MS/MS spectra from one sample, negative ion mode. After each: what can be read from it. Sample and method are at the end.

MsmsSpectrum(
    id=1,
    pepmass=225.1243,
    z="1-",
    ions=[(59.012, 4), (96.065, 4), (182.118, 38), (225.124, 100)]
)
Likely formula C11H18N2O3 ([M-H]-, ion C11H17N2O3-). Confidence 0.84. Eluted at 0.2 min. Energy setting: 32.5.
Structure candidates for C11H18N2O3 [M-H]-, most likely first: pentobarbital, CCCC(C)C1(CC)C(=O)NC(=O)NC1=O 32%; other 68%
Annotated peaks: 182.118 C10H16NO2- (HNCO lost); 225.124 C11H17N2O3- (precursor)

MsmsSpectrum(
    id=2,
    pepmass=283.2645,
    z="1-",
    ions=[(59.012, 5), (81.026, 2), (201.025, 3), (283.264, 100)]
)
Likely formula C18H36O2 ([M-H]-, ion C18H35O2-). Eluted at 0.2 min. Energy setting: 32.5.

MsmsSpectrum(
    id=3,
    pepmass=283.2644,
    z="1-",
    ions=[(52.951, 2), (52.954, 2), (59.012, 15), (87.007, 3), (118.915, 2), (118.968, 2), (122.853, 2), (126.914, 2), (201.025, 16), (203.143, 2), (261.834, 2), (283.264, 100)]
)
Likely formula C18H36O2 ([M-H]-, ion C18H35O2-). Eluted at 0.3 min. Energy setting: 32.5.

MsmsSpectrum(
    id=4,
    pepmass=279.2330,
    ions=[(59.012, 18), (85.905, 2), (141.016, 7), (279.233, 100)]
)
Tentative composition C18H31O2-. Eluted at 0.4 min. Energy setting: 32.5.

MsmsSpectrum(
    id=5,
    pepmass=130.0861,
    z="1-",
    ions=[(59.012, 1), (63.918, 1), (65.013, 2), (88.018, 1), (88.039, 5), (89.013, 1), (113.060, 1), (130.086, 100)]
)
Precursor loses NH3 to 113.060, C3H6 to 88.039. Eluted at 0.4 min. Energy setting: 32.5.

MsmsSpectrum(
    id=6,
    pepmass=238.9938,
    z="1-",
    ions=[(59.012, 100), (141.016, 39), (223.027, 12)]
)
Probably not a sample metabolite as such: salt cluster ion, C4H9O8PNa-. Confidence 0.97. Eluted at 0.4 min. Energy setting: 32.5.

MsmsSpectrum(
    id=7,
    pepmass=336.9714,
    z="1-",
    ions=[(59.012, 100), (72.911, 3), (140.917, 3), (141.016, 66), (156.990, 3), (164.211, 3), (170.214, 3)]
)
Probably not a sample metabolite as such: salt cluster ion, C8H12O8NaK2-. Confidence 0.82. Eluted at 0.4 min. Energy setting: 32.5.

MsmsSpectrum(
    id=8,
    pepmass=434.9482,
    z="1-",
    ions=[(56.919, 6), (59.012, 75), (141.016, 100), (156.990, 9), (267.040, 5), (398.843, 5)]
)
Probably not a sample metabolite as such: salt cluster ion, C8H15O12PNaK2-. Confidence 0.86. Eluted at 0.4 min. Energy setting: 32.5.

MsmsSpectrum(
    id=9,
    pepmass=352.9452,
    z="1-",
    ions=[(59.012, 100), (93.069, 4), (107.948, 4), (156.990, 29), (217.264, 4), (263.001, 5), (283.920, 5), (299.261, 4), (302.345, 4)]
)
Probably not a sample metabolite as such: salt cluster ion, C6H12O10PK2-. This scan alone may not settle the call. Confidence 0.94. Eluted at 0.4 min. Energy setting: 32.5.

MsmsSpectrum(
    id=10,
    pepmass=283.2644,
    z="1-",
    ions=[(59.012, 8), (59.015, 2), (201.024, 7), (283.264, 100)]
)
Likely formula C18H36O2 ([M-H]-, ion C18H35O2-). Eluted at 0.5 min. Energy setting: 32.5.

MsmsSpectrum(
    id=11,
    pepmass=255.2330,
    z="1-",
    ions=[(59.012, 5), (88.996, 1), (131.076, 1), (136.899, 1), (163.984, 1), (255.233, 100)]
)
Tentative composition C16H31O2-. Eluted at 0.5 min. Energy setting: 32.5.

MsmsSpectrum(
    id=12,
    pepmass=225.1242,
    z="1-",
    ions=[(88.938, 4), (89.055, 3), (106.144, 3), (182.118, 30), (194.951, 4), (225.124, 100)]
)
Likely formula C11H18N2O3 ([M-H]-, ion C11H17N2O3-). Confidence 0.78. Eluted at 0.5 min. Energy setting: 32.5.
Structure candidates for C11H18N2O3 [M-H]-, most likely first: pentobarbital, CCCC(C)C1(CC)C(=O)NC(=O)NC1=O 27%; other 73%
Annotated peaks: 182.118 C10H16NO2- (HNCO lost); 225.124 C11H17N2O3- (precursor)

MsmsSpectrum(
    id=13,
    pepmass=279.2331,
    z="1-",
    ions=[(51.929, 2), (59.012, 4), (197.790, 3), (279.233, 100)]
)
Tentative composition C18H31O2-. Eluted at 0.5 min. Energy setting: 32.5.

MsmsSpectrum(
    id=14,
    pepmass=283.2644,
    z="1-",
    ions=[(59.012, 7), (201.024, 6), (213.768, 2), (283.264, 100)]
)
Likely formula C18H36O2 ([M-H]-, ion C18H35O2-). Eluted at 0.6 min. Energy setting: 32.5.

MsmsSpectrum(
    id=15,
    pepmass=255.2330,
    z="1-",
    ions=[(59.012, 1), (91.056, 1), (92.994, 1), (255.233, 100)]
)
Tentative composition C16H31O2-. This scan alone may not settle the call. Eluted at 0.6 min. Energy setting: 32.5.

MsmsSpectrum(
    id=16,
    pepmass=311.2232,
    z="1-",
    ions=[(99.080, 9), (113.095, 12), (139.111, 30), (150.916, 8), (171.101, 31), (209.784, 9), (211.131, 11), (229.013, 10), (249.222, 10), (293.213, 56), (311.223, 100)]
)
Composition C18H31O4-; not identified further. This scan alone may not settle the call. Eluted at 0.7 min. Energy setting: 32.5.

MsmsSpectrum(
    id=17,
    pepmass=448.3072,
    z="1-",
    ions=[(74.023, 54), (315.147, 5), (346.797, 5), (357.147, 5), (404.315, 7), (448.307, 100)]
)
Composition C26H42NO5-; not identified further. Eluted at 0.7 min. Energy setting: 32.5.

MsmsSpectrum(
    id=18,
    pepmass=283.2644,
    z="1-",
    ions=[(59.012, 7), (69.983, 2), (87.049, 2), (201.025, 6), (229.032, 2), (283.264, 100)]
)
Likely formula C18H36O2 ([M-H]-, ion C18H35O2-). Eluted at 0.8 min. Energy setting: 32.5.

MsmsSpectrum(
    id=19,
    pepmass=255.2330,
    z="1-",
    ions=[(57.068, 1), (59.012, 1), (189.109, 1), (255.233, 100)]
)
Tentative composition C16H31O2-. Eluted at 0.8 min. Energy setting: 32.5.

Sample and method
Sample origin: Homo sapiens
Mass spectrometer: Thermo Q Exactive Orbitrap
Clinical group: healthy control
Method: reversed-phase C18, negative mode
Extract: methanol
Material: whole blood
Sample metadata: chromatography: Reversed phase; Phenomenex Kinetex C18 (30 x 2.1mm,1.7um); sample source: Whole blood
Title: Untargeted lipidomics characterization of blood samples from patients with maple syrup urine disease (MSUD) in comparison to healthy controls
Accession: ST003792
